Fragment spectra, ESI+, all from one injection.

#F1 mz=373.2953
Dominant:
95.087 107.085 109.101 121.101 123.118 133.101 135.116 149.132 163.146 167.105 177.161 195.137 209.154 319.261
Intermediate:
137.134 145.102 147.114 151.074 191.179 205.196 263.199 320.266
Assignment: Ion C21H41O5+, likely [M+H]+ of C21H40O5; structure open. Eluted at 4.1 min.

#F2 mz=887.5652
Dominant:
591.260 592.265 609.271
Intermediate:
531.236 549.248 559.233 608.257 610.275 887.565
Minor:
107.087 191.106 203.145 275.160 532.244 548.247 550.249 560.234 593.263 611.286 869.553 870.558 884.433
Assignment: Ion formula probably C52H80NaO10+. This ion alone may not settle the call. Eluted at 6.8 min.

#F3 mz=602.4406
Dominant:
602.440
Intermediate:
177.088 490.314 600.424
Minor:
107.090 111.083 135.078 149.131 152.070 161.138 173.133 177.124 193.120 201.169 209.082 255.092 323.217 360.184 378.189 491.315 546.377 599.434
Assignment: Ion formula probably C34H61NNaO6+. This scan alone may not settle the call. Eluted at 8.9 min.
Peak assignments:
  135.078: C7H12NaO+
  152.070: C8H10NO2+
  173.133: C13H17+
  177.088: C9H14NaO2+
  193.120: C10H18NaO2+
  209.082: C11H13O4+
  378.189: C18H29NNaO6+
  490.314: C26H45NNaO6+
  546.377: C30H53NNaO6+ loss of C4H8
  602.440: precursor

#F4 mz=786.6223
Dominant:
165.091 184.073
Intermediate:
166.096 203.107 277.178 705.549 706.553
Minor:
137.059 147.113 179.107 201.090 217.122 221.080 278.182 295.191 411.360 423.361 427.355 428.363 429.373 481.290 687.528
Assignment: By mass alone: 165.091 C10H13O2+, 147.113 C6H15N2O2+. Eluted at 9.2 min.

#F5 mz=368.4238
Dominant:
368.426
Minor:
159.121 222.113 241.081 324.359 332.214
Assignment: Ion formula probably C25H54N+. Eluted at 10.9 min.

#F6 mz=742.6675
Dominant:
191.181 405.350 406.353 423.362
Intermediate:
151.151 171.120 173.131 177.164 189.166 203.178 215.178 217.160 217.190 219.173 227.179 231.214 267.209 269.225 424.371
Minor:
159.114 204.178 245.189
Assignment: No confident match or formula. Eluted at 12.0 min.

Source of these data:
Source: Atta texana
Mass spectrometer: maXis
Sample: extract: dichloromethane-methanol (2:1); material: fungus garden; method: C18 reversed phase LC, maXis Q-TOF, ESI positive; setting: fungus garden layer D
Title: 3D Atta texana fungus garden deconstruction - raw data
